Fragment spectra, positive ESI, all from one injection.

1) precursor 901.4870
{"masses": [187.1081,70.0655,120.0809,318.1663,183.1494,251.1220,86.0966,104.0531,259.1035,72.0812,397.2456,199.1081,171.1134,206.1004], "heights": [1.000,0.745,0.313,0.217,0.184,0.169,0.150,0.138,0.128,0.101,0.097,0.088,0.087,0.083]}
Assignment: Low-mass fragments fit 171.1134 C8H15N2O2+, 120.0809 C8H10N+, 86.0966 C5H12N+, 72.0812 C4H10N+, 70.0655 C4H8N+. Commonly read as 120.0809 (phenylalanine immonium), 86.0966 (leucine or isoleucine immonium), 70.0655 (proline immonium), though other structures fit. Formula: undetermined. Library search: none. RT = 3.3 min

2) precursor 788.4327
{"masses": [86.0967,70.0656,272.1610,169.1339,101.0712,197.1286,242.1507,120.0808,231.1135,72.0811,84.0446,276.1346,517.2784,143.1175], "heights": [1.000,0.572,0.295,0.283,0.248,0.227,0.188,0.165,0.140,0.133,0.120,0.118,0.114,0.102], "assignment": ["C5H12N+","C4H8N+","","C9H17N2O+","C4H9N2O+","C10H17N2O2+","C11H20N3O3+","C8H10N+","C13H15N2O2+","C4H10N+","C4H6NO+","C14H18N3O3+","","C7H15N2O+"]}
Assignment: C37H58N9O10+; most likely C37H57N9O10 as [M+H]+. No structure assigned. Class: Polypeptides. (p = 0.80). RT = 3.4 min

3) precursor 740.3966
{"masses": [70.0655,86.0967,72.0812,740.4008,120.0811,136.0759,84.0810,201.1236,110.0712,84.0446,116.0708,185.1649,129.1026,425.2174], "heights": [1.000,0.979,0.453,0.318,0.311,0.276,0.260,0.249,0.170,0.167,0.146,0.135,0.126,0.082], "assignment": ["C4H8N+","C5H12N+","C4H10N+","precursor","C8H10N+","C8H10NO+","C5H10N+","C9H17N2O3+","C5H8N3+","C4H6NO+","C5H10NO2+","C10H21N2O+","",""]}
Assignment: Best ion formula, uncertain: C35H55N7NaO9+. This ion alone may not settle the call. (p = 0.70). RT = 3.4 min

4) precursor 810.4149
{"masses": [70.0655,86.0966,72.0812,120.0810,314.1712,110.0716,203.1034,171.1490,104.0530,199.1453,201.1240,511.2644,229.1180,84.0447], "heights": [1.000,0.790,0.623,0.423,0.256,0.228,0.214,0.203,0.158,0.155,0.147,0.095,0.083,0.071], "assignment": ["C4H8N+","C5H12N+","C4H10N+","C8H10N+","","C5H8N3+","","C9H19N2O+","","","C9H17N2O3+","","","C4H6NO+"]}
Assignment: Best ion formula, uncertain: C37H57N9NaO10+. This ion alone may not settle the call. (p = 0.69). RT = 3.4 min

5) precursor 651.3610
{"masses": [341.1866,311.1755,86.0966,264.1234,359.1973,116.0708,369.1812,212.1282,70.0655,339.1711,120.0809,387.1920,229.1551,228.1024], "heights": [1.000,0.956,0.859,0.844,0.717,0.565,0.480,0.473,0.462,0.418,0.362,0.339,0.309,0.277], "assignment": ["C20H25N2O3+","C19H23N2O2+","C5H12N+","C14H18NO4+","C20H27N2O4+","C5H10NO2+","C21H25N2O4+","C11H18NO3+","C4H8N+","C20H23N2O3+","C8H10N+","C21H27N2O5+","C11H21N2O3+","C14H14NO2+"]}
Assignment: Best ion formula, uncertain: C32H51N4O10+. (p = 0.64). RT = 3.4 min

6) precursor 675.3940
{"masses": [86.0966,171.0768,300.1190,70.0656,102.0552,318.1302,431.2139,72.0812,189.0875,120.0808,215.1397,243.1342,84.0446,143.0817], "heights": [1.000,0.646,0.424,0.401,0.341,0.283,0.201,0.174,0.170,0.161,0.136,0.127,0.116,0.111], "assignment": ["C5H12N+","C7H11N2O3+","C12H18N3O6+","C4H8N+","C4H8NO2+","C12H20N3O7+","C18H31N4O8+","C4H10N+","C7H13N2O4+","C8H10N+","C10H19N2O3+","C11H19N2O4+","C4H6NO+","C6H11N2O2+"]}
Assignment: C30H55N6O11+; most likely C30H54N6O11 as [M+H]+. No structure assigned. Class: Carboxylic acids and derivatives. A better scan would help confirm this. (p = 0.81). RT = 3.4 min

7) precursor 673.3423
{"masses": [86.0966,70.0655,72.0812,673.3431,120.0808,129.1024,553.2992,511.2934,319.1631,138.0534,136.0759,110.0716,84.0810,84.0446], "heights": [1.000,0.824,0.522,0.389,0.252,0.202,0.187,0.170,0.146,0.144,0.142,0.139,0.135,0.132], "assignment": ["C5H12N+","C4H8N+","C4H10N+","precursor","C8H10N+","","","","","C5H9NNaO2+","C8H10NO+","C5H8N3+","C5H10N+","C4H6NO+"]}
Assignment: Best ion formula, uncertain: C32H50N4NaO10+. (p = 0.71). RT = 3.4 min

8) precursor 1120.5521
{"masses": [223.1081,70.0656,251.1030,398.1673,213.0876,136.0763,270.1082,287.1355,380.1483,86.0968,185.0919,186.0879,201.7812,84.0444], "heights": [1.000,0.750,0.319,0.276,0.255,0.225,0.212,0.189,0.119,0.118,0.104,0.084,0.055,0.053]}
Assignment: Low-mass fragments fit 136.0763 C8H10NO+, 86.0968 C5H12N+, 84.0444 C4H6NO+, 70.0656 C4H8N+. Commonly read as 136.0763 (tyrosine immonium), 70.0656 (proline immonium), though other structures fit. Formula: undetermined. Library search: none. RT = 3.4 min

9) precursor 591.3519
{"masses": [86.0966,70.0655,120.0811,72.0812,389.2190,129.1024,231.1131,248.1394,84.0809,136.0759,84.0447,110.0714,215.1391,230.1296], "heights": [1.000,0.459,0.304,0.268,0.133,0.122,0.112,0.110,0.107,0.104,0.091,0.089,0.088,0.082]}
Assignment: Low-mass fragments fit 136.0759 C8H10NO+, 120.0811 C8H10N+, 110.0714 C5H8N3+, 86.0966 C5H12N+, 84.0809 C5H10N+, 84.0447 C4H6NO+, 72.0812 C4H10N+, 70.0655 C4H8N+. Commonly read as 120.0811 (phenylalanine immonium), 86.0966 (leucine or isoleucine immonium), 70.0655 (proline immonium), though other structures fit. Formula: undetermined. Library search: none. RT = 3.4 min

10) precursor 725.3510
{"masses": [284.1242,70.0656,86.0967,213.0876,136.0760,266.1132,185.0918,397.2097,120.0812,72.0810,169.0975,110.0716,129.1026,369.2141], "heights": [1.000,0.886,0.720,0.520,0.323,0.229,0.212,0.205,0.201,0.173,0.148,0.136,0.122,0.120], "assignment": ["C12H18N3O5+","C4H8N+","C5H12N+","C9H13N2O4+","C8H10NO+","C12H16N3O4+","C8H13N2O3+","C18H29N4O6+","C8H10N+","C4H10N+","C8H13N2O2+","C5H8N3+","",""]}
Assignment: C36H49N6O10+; most likely C36H48N6O10 as [M+H]+. No structure assigned. (p = 0.89). RT = 3.4 min.
Chance of each structure for C36H48N6O10 [M+H]+: CCC(C)C(NC(=O)C(C)NC(=O)C1CCCN1C(=O)C(N)CC(=O)O)C(=O)NC(Cc1ccc(O)cc1)C(=O)NC(Cc1ccccc1)C(=O)O (in silico): 0.13 | other: 0.87

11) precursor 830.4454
{"masses": [70.0656,86.0966,183.1493,211.1439,120.0811,72.0811,116.0708,110.0716,326.2076,229.1552,136.0758,84.0446,129.1029,197.1290], "heights": [1.000,0.415,0.279,0.223,0.178,0.175,0.143,0.134,0.097,0.095,0.088,0.086,0.053,0.051], "assignment": ["C4H8N+","C5H12N+","C10H19N2O+","C11H19N2O2+","C8H10N+","C4H10N+","C5H10NO2+","C5H8N3+","C16H28N3O4+","C11H21N2O3+","C8H10NO+","C4H6NO+","","C10H17N2O2+"]}
Assignment: Best ion formula, uncertain: C39H60N9O11+. A better scan would help confirm this. (p = 0.51). RT = 3.4 min

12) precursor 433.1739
{"masses": [433.1732,86.0967,70.0656,120.0809,72.0812,110.0713,84.0811,129.1024,361.1830,136.0756,102.0547,143.1181,159.0916,183.1131], "heights": [1.000,0.550,0.316,0.225,0.203,0.082,0.081,0.063,0.035,0.028,0.027,0.026,0.026,0.026], "assignment": ["precursor","C5H12N+","C4H8N+","C8H10N+","C4H10N+","","C5H10N+","","","C8H10NO+","C4H8NO2+","C7H15N2O+","C10H11N2+","C9H15N2O2+"]}
Assignment: Best ion formula, uncertain: C23H26N2NaO5+. (p = 0.70). RT = 3.4 min

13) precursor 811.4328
{"masses": [70.0656,86.0967,72.0811,84.0811,120.0807,84.0446,811.4308,215.1398,129.1025,136.0761,263.1405,110.0717,74.0603,101.0714], "heights": [1.000,0.876,0.437,0.321,0.309,0.215,0.213,0.210,0.209,0.201,0.171,0.095,0.075,0.073], "assignment": ["C4H8N+","C5H12N+","C4H10N+","C5H10N+","C8H10N+","C4H6NO+","precursor","C10H19N2O3+","","C8H10NO+","","C5H8N3+","C3H8NO+","C4H9N2O+"]}
Assignment: C38H60N8NaO10+; most likely C38H60N8O10 as [M+Na]+. No structure assigned. Class: Polypeptides. This ion alone may not settle the call. (p = 0.90). RT = 3.5 min

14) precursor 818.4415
{"masses": [159.0920,86.0967,373.1876,272.1762,187.0870,70.0655,187.1080,72.0811,255.1492,160.0958,201.1236,130.0654,315.1681,200.1432], "heights": [1.000,0.197,0.145,0.105,0.084,0.079,0.068,0.051,0.048,0.045,0.041,0.035,0.033,0.031], "assignment": ["C10H11N2+","C5H12N+","","C16H22N3O+","C11H11N2O+","C4H8N+","C8H15N2O3+","C4H10N+","C16H19N2O+","","C9H17N2O3+","","",""]}
Assignment: Best ion formula, uncertain: C38H60N9O11+. (p = 0.53). RT = 3.5 min

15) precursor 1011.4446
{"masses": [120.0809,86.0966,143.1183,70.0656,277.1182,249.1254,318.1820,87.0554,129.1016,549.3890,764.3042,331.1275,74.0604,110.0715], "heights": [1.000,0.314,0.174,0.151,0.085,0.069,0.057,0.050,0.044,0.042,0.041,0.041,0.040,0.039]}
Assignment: Low-mass fragments fit 143.1183 C7H15N2O+, 120.0809 C8H10N+, 87.0554 C3H7N2O+, 86.0966 C5H12N+, 70.0656 C4H8N+. Commonly read as 120.0809 (phenylalanine immonium), 86.0966 (leucine or isoleucine immonium), 70.0656 (proline immonium), though other structures fit. Formula: undetermined. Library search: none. RT = 3.5 min

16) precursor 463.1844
{"masses": [463.1849,86.0967,70.0655,120.0810,72.0813,84.0810,126.0221,199.0372,287.1370,129.1022,110.0714,87.1000,173.1290,84.0445], "heights": [1.000,0.430,0.132,0.081,0.048,0.042,0.042,0.033,0.032,0.030,0.026,0.024,0.024,0.024], "assignment": ["precursor","C5H12N+","C4H8N+","C8H10N+","C4H10N+","C5H10N+","","C10H8NaO3+","C14H20N2NaO3+","","","","C8H17N2O2+","C4H6NO+"]}
Assignment: Tentatively Diferuloyl putrescine, COc1cc(C=CC(=O)NCCCCNC(=O)C=Cc2ccc(O)c(OC)c2)ccc1O (C24H28N2O6, [M+Na]+). Class: Cinnamic acids and derivatives. (p = 0.65). RT = 3.5 min.
Chance of each structure for C24H28N2O6 [M+Na]+: Diferuloyl putrescine, COc1cc(C=CC(=O)NCCCCNC(=O)C=Cc2ccc(O)c(OC)c2)ccc1O: 0.65 | COc1ccc(C=CC(=O)NCCCCNC(=O)C=Cc2ccc(OC)c(O)c2)cc1O: 0.05 | other: 0.30

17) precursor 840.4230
{"masses": [70.0655,86.0966,120.0811,72.0812,129.1023,155.0821,552.4778,162.0555,187.1076,604.9955,110.0716,116.0707,518.1634,312.0386], "heights": [1.000,0.803,0.299,0.250,0.231,0.109,0.087,0.077,0.074,0.073,0.071,0.067,0.067,0.066], "assignment": ["C4H8N+","C5H12N+","C8H10N+","C4H10N+","","C7H11N2O2+","","C9H8NO2+","C8H15N2O3+","","C5H8N3+","C5H10NO2+","",""]}
Assignment: Best ion formula, uncertain: C38H59N9NaO11+. This ion alone may not settle the call. (p = 0.66). RT = 3.5 min

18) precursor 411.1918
{"masses": [177.0549,147.0443,235.1445,145.0286,265.1549,86.0966,72.0812,89.1076,218.1178,70.0656,178.0587,248.1284,236.1481,119.0490], "heights": [1.000,0.406,0.256,0.247,0.215,0.091,0.065,0.056,0.055,0.047,0.041,0.036,0.021,0.020], "assignment": ["C10H9O3+ feruloyl acylium","C9H7O2+ coumaroyl acylium","C13H19N2O2+ (*NCCCCNC(=O)C=Cc1ccc(O)cc1)","C9H5O2+","C14H21N2O3+","C5H12N+","C4H10N+","C4H13N2+","C13H16NO2+ (*CCCCNC(=O)C=Cc1ccc(O)cc1)","C4H8N+","","","",""]}
Assignment: Likely COc1cc(C=CC(=O)NCCCCNC(=O)C=Cc2ccc(O)cc2)ccc1O (C23H26N2O5, [M+H]+). Class: Cinnamic acids and derivatives. (p = 0.72). RT = 3.6 min.
Chance of each structure for C23H26N2O5 [M+H]+: COc1cc(C=CC(=O)NCCCCNC(=O)C=Cc2ccc(O)cc2)ccc1O: 0.72 | Coumaroyl feruloylputrescine, COc1cc(C=CC(=O)N(CCCCN)C(=O)C=Cc2ccc(O)cc2)ccc1O: 0.04 | other: 0.24

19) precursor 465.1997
{"masses": [465.2002,86.0966,70.0655,72.0810,120.0808,110.0714,84.0811,129.1025,239.1152,136.0761,201.1243,84.0446,197.1293,195.0867], "heights": [1.000,0.893,0.589,0.378,0.258,0.174,0.137,0.136,0.116,0.053,0.045,0.034,0.033,0.032], "assignment": ["precursor","C5H12N+","C4H8N+","C4H10N+","C8H10N+","","C5H10N+","","C13H16N2NaO+","C8H10NO+","","","",""]}
Assignment: C24H30N2NaO6+; most likely C24H30N2O6 as [M+Na]+. No structure assigned. Class: Cinnamic acids and derivatives. This ion alone may not settle the call. (p = 0.88). RT = 3.6 min

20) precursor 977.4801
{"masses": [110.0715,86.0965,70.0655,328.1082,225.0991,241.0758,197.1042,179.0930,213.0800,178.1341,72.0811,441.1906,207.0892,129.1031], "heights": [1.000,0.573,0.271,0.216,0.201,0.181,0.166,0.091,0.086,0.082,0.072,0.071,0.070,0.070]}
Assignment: Low-mass fragments fit 110.0715 C5H8N3+, 86.0965 C5H12N+, 72.0811 C4H10N+, 70.0655 C4H8N+. Commonly read as 110.0715 (histidine immonium), 86.0965 (leucine or isoleucine immonium), 70.0655 (proline immonium), though other structures fit. Formula: undetermined. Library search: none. RT = 3.6 min

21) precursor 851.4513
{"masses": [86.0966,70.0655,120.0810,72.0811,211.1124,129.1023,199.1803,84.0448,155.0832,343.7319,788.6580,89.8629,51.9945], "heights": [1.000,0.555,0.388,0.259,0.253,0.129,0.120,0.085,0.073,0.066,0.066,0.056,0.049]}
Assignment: Low-mass fragments fit 120.0810 C8H10N+, 86.0966 C5H12N+, 84.0448 C4H6NO+, 72.0811 C4H10N+, 70.0655 C4H8N+. Commonly read as 120.0810 (phenylalanine immonium), 86.0966 (leucine or isoleucine immonium), 70.0655 (proline immonium), though other structures fit. Formula: undetermined. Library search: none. RT = 3.6 min

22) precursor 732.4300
{"masses": [86.0966,70.0655,120.0811,185.0927,415.2559,167.0811,173.1284,72.0811,280.1661,143.1181,201.1239,298.1768,157.0973,171.1131], "heights": [1.000,0.957,0.830,0.425,0.365,0.335,0.272,0.241,0.213,0.200,0.177,0.167,0.161,0.155], "assignment": ["C5H12N+","C4H8N+","C8H10N+","C8H13N2O3+","C19H35N4O6+","C8H11N2O2+","C8H17N2O2+","C4H10N+","C14H22N3O3+","C7H15N2O+","C9H17N2O3+","","C7H13N2O2+","C8H15N2O2+"]}
Assignment: C36H58N7O9+; most likely C36H57N7O9 as [M+H]+. No structure assigned. A better scan would help confirm this. (p = 0.89). RT = 3.6 min

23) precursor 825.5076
{"masses": [284.1241,70.0655,86.0966,155.0817,486.2563,199.1807,397.2087,227.1758,256.1293,369.2138,127.0866,203.1395,243.1342,300.1560], "heights": [1.000,0.885,0.842,0.812,0.687,0.421,0.347,0.317,0.161,0.149,0.141,0.103,0.101,0.098], "assignment": ["C12H18N3O5+","C4H8N+","C5H12N+","C7H11N2O2+","C21H36N5O8+","C11H23N2O+","","C12H23N2O2+","C11H18N3O4+","","C6H11N2O+","C9H19N2O3+","C11H19N2O4+",""]}
Assignment: Best ion formula, uncertain: C39H69N8O11+. (p = 0.77). RT = 3.6 min

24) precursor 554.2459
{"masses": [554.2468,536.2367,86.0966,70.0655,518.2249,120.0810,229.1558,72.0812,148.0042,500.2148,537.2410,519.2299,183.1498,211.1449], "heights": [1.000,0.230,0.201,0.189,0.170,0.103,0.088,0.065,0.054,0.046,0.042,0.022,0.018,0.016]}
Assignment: Neutral losses: H2O to 536.2367, 2 H2O to 518.2249, 3 H2O to 500.2148. Low-mass fragments fit 120.0810 C8H10N+, 86.0966 C5H12N+, 72.0812 C4H10N+, 70.0655 C4H8N+. Commonly read as 120.0810 (phenylalanine immonium), 86.0966 (leucine or isoleucine immonium), 70.0655 (proline immonium), though other structures fit. Formula: undetermined. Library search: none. RT = 3.6 min

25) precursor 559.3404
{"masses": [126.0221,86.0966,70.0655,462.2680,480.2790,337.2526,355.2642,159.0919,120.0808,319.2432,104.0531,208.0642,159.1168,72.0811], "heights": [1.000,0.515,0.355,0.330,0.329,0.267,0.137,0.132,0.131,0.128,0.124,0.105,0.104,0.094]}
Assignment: Low-mass fragments fit 159.1168 C12H15+, 159.0919 C10H11N2+, 120.0808 C8H10N+, 86.0966 C5H12N+, 72.0811 C4H10N+, 70.0655 C4H8N+. Commonly read as 86.0966 (leucine or isoleucine immonium), 70.0655 (proline immonium), though other structures fit. Formula: undetermined. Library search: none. RT = 3.7 min

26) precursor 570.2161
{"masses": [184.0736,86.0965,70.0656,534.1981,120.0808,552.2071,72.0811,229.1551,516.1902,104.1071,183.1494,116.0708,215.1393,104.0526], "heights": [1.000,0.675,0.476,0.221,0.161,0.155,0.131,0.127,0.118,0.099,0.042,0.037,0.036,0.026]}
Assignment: Neutral losses: H2O to 552.2071. Low-mass fragments fit 120.0808 C8H10N+, 104.1071 C5H14NO+, 86.0965 C5H12N+, 72.0811 C4H10N+, 70.0656 C4H8N+. Commonly read as 120.0808 (phenylalanine immonium), 70.0656 (proline immonium), though other structures fit. Formula: undetermined. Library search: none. RT = 3.7 min

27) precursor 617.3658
{"masses": [86.0966,120.0810,233.1652,70.0655,72.0812,261.1608,318.1818,244.1651,129.1025,175.1197,69.0703,159.0923,87.1000,84.0810], "heights": [1.000,0.498,0.269,0.252,0.212,0.150,0.094,0.077,0.073,0.059,0.052,0.027,0.026,0.026], "assignment": ["C5H12N+","C8H10N+","C14H21N2O+","C4H8N+","C4H10N+","C15H21N2O2+","C17H24N3O3+","C11H22N3O3+","","C6H15N4O2+","C5H9+","","",""]}
Assignment: Best ion formula, uncertain: C31H49N6O7+. Class: Polypeptides. A better scan would help confirm this. (p = 0.90). RT = 3.7 min

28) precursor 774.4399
{"masses": [120.0810,229.1551,70.0655,86.0966,219.1497,72.0811,247.1442,287.2120,187.0715,300.1546,188.1436,286.1393,433.2091,518.2996], "heights": [1.000,0.914,0.688,0.436,0.414,0.306,0.194,0.166,0.126,0.114,0.089,0.089,0.087,0.086], "assignment": ["C8H10N+","C11H21N2O3+","C4H8N+","C5H12N+","C13H19N2O+","C4H10N+","C14H19N2O2+","C18H27N2O+","C7H11N2O4+","","C13H18N+","C12H20N3O5+","",""]}
Assignment: C38H60N7O10+; most likely C38H59N7O10 as [M+H]+. No structure assigned. (p = 0.88). RT = 3.7 min

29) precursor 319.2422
{"masses": [319.2425,209.1328,223.1485,263.1796,237.1636,277.1950,159.1169,211.1483,95.0857,225.1642,249.1649,81.0702,195.1173,197.1331], "heights": [1.000,0.122,0.118,0.091,0.051,0.045,0.044,0.042,0.041,0.039,0.038,0.038,0.036,0.031], "assignment": ["precursor","C16H17+","C17H19+","C20H23+","C18H21+","C21H25+","C12H15+","C16H19+","C7H11+","C17H21+","C19H21+","C6H9+","C15H15+","C15H17+"]}
Assignment: Best ion formula, uncertain: C24H31+. This spectrum alone may not be enough to confirm it. (p = 0.68). RT = 3.7 min

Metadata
Source: Mus musculus
Instrument: Q Exactive
Extract: methanol-water (1:1)
Material: ileum
Method: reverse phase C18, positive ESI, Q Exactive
Data set: ABX 3D Mouse Plates 1-16
Accession: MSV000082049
